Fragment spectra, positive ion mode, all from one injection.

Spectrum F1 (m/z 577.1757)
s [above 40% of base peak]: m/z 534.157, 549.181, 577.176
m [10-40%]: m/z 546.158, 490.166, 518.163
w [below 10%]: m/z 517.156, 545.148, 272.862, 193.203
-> Tentative composition C37H25N2O5+. This ion alone may not settle the call. Eluted at 268 s.
Peaks:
517.156 C35H21N2O3+ loss of C2H4O2
518.163 C35H22N2O3+•
534.157 C35H22N2O4+•
545.148 C36H21N2O4+ loss of CH4O
546.158 C36H22N2O4+•
549.181 C36H25N2O4+ loss of CO
577.176 C37H25N2O5+ precursor

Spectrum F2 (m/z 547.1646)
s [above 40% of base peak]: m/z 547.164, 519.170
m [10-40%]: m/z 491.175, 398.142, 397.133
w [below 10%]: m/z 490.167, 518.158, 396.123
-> Neutral losses: CO to 519.170. Formula candidates: C21H32NaO15+ (score 0.10, explains 95%). Eluted at 310 s.

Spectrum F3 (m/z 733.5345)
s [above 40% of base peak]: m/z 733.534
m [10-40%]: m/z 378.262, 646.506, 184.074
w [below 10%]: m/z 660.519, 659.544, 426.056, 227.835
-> Formula candidates: C40H74N2NaO8+ (score 0.15, explains 82%). Eluted at 462 s.

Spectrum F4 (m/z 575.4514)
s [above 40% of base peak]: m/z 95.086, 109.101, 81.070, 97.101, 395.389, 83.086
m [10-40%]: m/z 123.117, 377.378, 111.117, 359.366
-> Neutral losses: C6H12O6 to 395.389. Formula candidates: C32H63O8+ (score 0.77, explains 90%). Top candidate: [M+H]+ of C32H62O8. If C32H63O8+: fragment formulas: 395.389 C26H51O2+, 377.378 C26H49O+, 123.117 C9H15+, 111.117 C8H15+, 109.101 C8H13+, 97.101 C7H13+, 95.086 C7H11+, 83.086 C6H11+, 81.070 C6H9+. Eluted at 380 s.

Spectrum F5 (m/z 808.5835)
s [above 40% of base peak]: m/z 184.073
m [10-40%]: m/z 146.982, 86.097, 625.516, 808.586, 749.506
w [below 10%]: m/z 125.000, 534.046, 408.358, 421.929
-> Tentative composition C44H84NNaO8P+. Likely class: Glycerophospholipids. Eluted at 466 s.
Peaks:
86.097 C5H12N+
146.982 C2H5NaO4P+
749.506 C41H75NaO8P+ loss of C3H9N
808.586 C44H84NNaO8P+ precursor

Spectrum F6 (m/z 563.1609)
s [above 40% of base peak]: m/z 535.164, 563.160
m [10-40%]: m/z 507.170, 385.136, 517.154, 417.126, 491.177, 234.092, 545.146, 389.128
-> Tentative composition C36H23N2O5+. Eluted at 272 s.
Peaks:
234.092 C16H12NO+
385.136 C27H17N2O+
389.128 C26H17N2O2+
491.177 C34H23N2O2+ loss of C2O3
507.170 C34H23N2O3+ loss of C2O2
517.154 C35H21N2O3+ loss of CH2O2
535.164 C35H23N2O4+ loss of CO
563.160 C36H23N2O5+ precursor

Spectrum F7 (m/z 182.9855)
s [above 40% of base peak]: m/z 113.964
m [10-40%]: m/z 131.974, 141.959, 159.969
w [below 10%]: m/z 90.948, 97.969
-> Reads as inorganic or metal-containing ion. Eluted at 20 s.

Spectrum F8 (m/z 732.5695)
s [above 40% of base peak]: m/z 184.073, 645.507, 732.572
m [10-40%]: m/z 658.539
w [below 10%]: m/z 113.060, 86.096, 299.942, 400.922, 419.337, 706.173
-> Small ions: 113.060 C6H9O2+, 86.096 C5H12N+. Eluted at 467 s.

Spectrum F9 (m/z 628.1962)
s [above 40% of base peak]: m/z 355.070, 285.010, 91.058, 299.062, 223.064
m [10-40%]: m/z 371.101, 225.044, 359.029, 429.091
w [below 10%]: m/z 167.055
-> Reads as siloxane background ion. Eluted at 521 s.

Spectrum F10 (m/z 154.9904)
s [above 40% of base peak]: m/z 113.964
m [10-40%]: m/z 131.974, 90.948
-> Reads as inorganic or metal-containing ion. Eluted at 254 s.

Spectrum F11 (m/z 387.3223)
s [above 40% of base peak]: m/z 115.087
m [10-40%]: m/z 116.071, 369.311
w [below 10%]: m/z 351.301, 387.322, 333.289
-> Tentatively 3-hydroxyhexadecanoyl ornithine, CCCCCCCCCCCCCC(O)CC(=O)NC(CCCN)C(=O)O or a related isomer (C21H42N2O4, [M+H]+). Likely class: Carboxylic acids and derivatives. Eluted at 258 s.
Peaks:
115.087 C5H11N2O+
116.071 C5H10NO2+
351.301 C21H39N2O2+ loss of 2 H2O
369.311 C21H41N2O3+ loss of H2O
387.322 C21H43N2O4+ precursor
Structure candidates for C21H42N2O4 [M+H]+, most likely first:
3-hydroxyhexadecanoyl ornithine, CCCCCCCCCCCCCC(O)CC(=O)NC(CCCN)C(=O)O: 55%
none of these: 45%

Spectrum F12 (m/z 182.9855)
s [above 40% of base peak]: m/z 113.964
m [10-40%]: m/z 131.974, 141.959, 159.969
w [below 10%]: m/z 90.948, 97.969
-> Reads as inorganic or metal-containing ion. Eluted at 123 s.

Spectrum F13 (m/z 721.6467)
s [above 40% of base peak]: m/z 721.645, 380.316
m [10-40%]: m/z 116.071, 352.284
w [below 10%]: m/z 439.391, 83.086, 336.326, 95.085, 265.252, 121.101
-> Small ions: 121.101 C9H13+, 116.071 C5H10NO2+, 95.085 C7H11+, 83.086 C6H11+. Formula candidates: C44H85N2O5+ (score 0.31, explains 79%). Eluted at 502 s.

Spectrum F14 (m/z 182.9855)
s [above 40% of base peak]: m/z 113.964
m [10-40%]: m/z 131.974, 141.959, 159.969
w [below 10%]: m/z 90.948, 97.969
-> Reads as inorganic or metal-containing ion. Eluted at 98 s.

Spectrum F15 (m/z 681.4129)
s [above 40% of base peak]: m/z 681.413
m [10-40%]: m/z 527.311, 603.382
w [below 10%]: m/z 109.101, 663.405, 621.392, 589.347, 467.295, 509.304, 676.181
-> Tentatively Fucoxanthin, CC(=O)OC1CC(C)(C)C(=C=CC(C)=CC=CC(C)=CC=CC=C(C)C=CC=C(C)C(=O)CC23OC2(C)CC(O)CC3(C)C)C(C)(O)C1 (C42H58O6, [M+Na]+). Likely class: Prenol lipids. Eluted at 417 s.
Peaks:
109.101 C8H13+
467.295 C33H39O2+
527.311 C33H44NaO4+
621.392 C40H54NaO4+ loss of C2H4O2
663.405 C42H56NaO5+ loss of H2O
681.413 C42H58NaO6+ precursor
Structure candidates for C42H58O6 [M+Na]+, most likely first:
Fucoxanthin, CC(=O)OC1CC(C)(C)C(=C=CC(C)=CC=CC(C)=CC=CC=C(C)C=CC=C(C)C(=O)CC23OC2(C)CC(O)CC3(C)C)C(C)(O)C1: 66%
none of these: 34%

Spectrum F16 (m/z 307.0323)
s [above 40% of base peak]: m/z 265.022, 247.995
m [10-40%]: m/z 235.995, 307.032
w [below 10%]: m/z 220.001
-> Tentative composition C12H11N4O2S2+. Eluted at 176 s.
Peaks:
220.001 C9H6N3S2+ loss of C3H5NO2
235.995 C9H6N3OS2+ loss of C3H5NO
247.995 C10H6N3OS2+ loss of C2H5NO
265.022 C10H9N4OS2+ loss of C2H2O
307.032 C12H11N4O2S2+ precursor

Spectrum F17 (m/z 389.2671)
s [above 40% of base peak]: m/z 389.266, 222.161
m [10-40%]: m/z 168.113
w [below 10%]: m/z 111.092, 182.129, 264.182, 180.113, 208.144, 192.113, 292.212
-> Tentative composition C20H33N6O2+. Eluted at 203 s.
Peaks:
111.092 C6H11N2+
168.113 C8H14N3O+
180.113 C9H14N3O+
182.129 C9H16N3O+
192.113 C10H14N3O+
208.144 C11H18N3O+
222.161 C12H20N3O+
264.182 C13H22N5O+
389.266 C20H33N6O2+ precursor

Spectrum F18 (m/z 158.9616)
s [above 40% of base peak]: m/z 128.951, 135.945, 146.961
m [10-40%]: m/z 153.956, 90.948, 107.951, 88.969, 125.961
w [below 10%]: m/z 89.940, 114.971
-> Reads as inorganic or metal-containing ion. Eluted at 46 s.

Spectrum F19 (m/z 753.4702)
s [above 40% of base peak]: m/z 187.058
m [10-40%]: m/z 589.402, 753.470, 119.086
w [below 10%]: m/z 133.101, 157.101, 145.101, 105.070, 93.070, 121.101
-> C46H66NaO7+; most likely C46H66O7 as [M+Na]+. No structure assigned. Likely class: Prenol lipids. Eluted at 413 s.
Peaks:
93.070 C7H9+
105.070 C8H9+
119.086 C9H11+
121.101 C9H13+
133.101 C10H13+
145.101 C11H13+
157.101 C12H13+
187.058 C6H12NaO5+
589.402 C40H54NaO2+
753.470 C46H66NaO7+ precursor
Structure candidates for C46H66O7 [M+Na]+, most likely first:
Myxoxanthophyll, CC(C=CC=C(C)C=CC=C(C)C=CC(OC1OC(C)C(O)C(O)C1O)C(C)(C)O)=CC=CC=C(C)C=CC=C(C)C=CC1=C(C)CC(O)CC1(C)C: 15%
none of these: 85%

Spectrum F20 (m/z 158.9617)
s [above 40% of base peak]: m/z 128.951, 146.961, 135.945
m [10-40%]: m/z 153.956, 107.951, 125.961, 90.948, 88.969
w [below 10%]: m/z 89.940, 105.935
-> Reads as inorganic or metal-containing ion. Eluted at 89 s.

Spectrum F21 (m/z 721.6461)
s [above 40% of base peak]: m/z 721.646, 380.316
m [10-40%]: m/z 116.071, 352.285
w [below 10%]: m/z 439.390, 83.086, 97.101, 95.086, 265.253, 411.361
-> Small ions: 116.071 C5H10NO2+, 97.101 C7H13+, 95.086 C7H11+, 83.086 C6H11+. Formula candidates: C44H85N2O5+ (score 0.34, explains 87%). Eluted at 467 s.

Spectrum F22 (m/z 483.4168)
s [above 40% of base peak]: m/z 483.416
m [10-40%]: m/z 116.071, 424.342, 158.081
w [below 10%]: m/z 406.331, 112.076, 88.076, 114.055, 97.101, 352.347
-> Tentative composition C28H55N2O4+. Likely class: Carboxylic acids and derivatives. Eluted at 296 s.
Peaks:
88.076 C4H10NO+
97.101 C7H13+
112.076 C6H10NO+
114.055 C5H8NO2+
116.071 C5H10NO2+
158.081 C7H12NO3+
406.331 C25H44NO3+ loss of C3H11NO
424.342 C25H46NO4+ loss of C3H9N
483.416 C28H55N2O4+ precursor

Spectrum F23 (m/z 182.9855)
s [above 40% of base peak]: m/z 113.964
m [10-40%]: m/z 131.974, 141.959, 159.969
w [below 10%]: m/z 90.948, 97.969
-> Reads as inorganic or metal-containing ion. Eluted at 163 s.

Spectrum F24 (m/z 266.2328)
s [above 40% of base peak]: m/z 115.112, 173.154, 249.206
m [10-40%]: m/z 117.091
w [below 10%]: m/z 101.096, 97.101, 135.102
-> [M+NH4]+ of C13H28O4, probably Tri(propylene glycol) butyl ether, CCCCOCC(C)OCC(C)OCC(C)O. Likely class: Organooxygen compounds. Eluted at 229 s.
Peaks:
97.101 C7H13+
101.096 C6H13O+
115.112 C7H15O+ (*C(C)COCCCC)
117.091 C6H13O2+ (*CC(C)OCC(C)O)
173.154 C10H21O2+ (*C(C)COC(C)COCCCC)
249.206 C13H29O4+ loss of NH3
Structure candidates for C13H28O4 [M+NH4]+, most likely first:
Tri(propylene glycol) butyl ether, CCCCOCC(C)OCC(C)OCC(C)O: 71%
3-[3-(3-butoxypropoxy)propoxy]propan-1-ol, CCCCOCCCOCCCOCCCO: 8%
none of these: 21%

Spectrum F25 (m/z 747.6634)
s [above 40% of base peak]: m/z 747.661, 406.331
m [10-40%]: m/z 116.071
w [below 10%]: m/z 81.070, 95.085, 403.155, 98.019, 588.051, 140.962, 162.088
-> Small ions: 116.071 C5H10NO2+, 95.085 C7H11+, 81.070 C6H9+. Formula candidates: C46H87N2O5+ (score 0.11, explains 75%). Eluted at 465 s.

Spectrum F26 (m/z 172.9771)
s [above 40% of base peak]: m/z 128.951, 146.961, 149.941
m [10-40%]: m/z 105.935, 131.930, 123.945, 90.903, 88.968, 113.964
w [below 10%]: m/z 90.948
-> Reads as inorganic or metal-containing ion. Eluted at 21 s.

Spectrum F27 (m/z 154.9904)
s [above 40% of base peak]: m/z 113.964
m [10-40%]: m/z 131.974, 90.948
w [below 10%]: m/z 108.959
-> Reads as inorganic or metal-containing ion. Eluted at 277 s.

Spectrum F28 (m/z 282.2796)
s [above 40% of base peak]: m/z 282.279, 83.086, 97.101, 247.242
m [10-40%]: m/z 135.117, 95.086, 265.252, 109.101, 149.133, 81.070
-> Tentatively the lipid FA 18:1 amide (C18H35NO, [M+H]+). Eluted at 408 s.
Peaks:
81.070 C6H9+
83.086 C6H11+
95.086 C7H11+
97.101 C7H13+
109.101 C8H13+
135.117 C10H15+
149.133 C11H17+
247.242 C18H31+ loss of H2O + NH3
265.252 C18H33O+ loss of NH3
282.279 C18H36NO+ precursor

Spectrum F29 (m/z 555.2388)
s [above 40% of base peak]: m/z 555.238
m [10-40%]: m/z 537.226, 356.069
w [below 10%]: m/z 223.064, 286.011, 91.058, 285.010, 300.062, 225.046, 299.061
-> Tentative composition C33H32N4NaO3+. This ion alone may not settle the call. Eluted at 456 s.
Peaks:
223.064 C14H9NO2+•
537.226 C33H30N4NaO2+ loss of H2O
555.238 C33H32N4NaO3+ precursor

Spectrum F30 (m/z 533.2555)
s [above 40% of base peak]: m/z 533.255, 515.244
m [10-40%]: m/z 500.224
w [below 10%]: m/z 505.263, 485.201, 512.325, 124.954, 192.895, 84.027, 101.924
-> C33H33N4O3+; most likely C33H32N4O3 as [M+H]+. No structure assigned. Likely class: Tetrapyrroles and derivatives. Eluted at 454 s.
Peaks:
500.224 C32H28N4O2+•
515.244 C33H31N4O2+ loss of H2O
533.255 C33H33N4O3+ precursor

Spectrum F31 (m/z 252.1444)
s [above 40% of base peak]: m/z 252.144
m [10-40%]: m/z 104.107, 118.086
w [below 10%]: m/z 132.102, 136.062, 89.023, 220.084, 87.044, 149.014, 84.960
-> Formula candidates: C10H22NO6+ (score 0.54, explains 52%). If C10H22NO6+: fragment formulas: 89.023 C3H5O3+, 87.044 C4H7O2+. Eluted at 20 s.

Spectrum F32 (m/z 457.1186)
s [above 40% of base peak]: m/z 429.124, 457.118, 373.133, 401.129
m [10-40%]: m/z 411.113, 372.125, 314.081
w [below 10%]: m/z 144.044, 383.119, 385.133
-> C29H17N2O4+; most likely C29H16N2O4 as [M+H]+. No structure assigned. Eluted at 276 s.
Peaks:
144.044 C9H6NO+
314.081 C20H12NO3+
372.125 C26H16N2O+•
373.133 C26H17N2O+ loss of C3O3
383.119 C27H15N2O+ loss of C2H2O3
385.133 C27H17N2O+ loss of C2O3
401.129 C27H17N2O2+ loss of C2O2
411.113 C28H15N2O2+ loss of CH2O2
429.124 C28H17N2O3+ loss of CO
457.118 C29H17N2O4+ precursor

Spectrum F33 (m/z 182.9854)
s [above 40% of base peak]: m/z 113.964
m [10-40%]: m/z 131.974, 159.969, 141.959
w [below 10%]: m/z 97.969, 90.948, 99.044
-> Reads as inorganic or metal-containing ion. Eluted at 252 s.

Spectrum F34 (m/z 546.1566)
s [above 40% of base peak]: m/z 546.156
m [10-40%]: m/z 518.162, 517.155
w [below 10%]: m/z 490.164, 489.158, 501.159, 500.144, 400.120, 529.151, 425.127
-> Neutral losses: CO to 518.162. Formula candidates: C33H24NO7+ (score 0.15, explains 77%). Eluted at 331 s.

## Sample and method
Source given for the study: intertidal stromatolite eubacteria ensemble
Instrument: Q Exactive
Preparation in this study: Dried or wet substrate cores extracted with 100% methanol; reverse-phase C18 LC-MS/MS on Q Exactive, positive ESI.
Core depth: middle
Extract: methanol (100%)
Time: day 1
Setting: Lower of pool
Method: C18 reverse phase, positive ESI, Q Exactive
Material: stromatolite substrate core
Dataset: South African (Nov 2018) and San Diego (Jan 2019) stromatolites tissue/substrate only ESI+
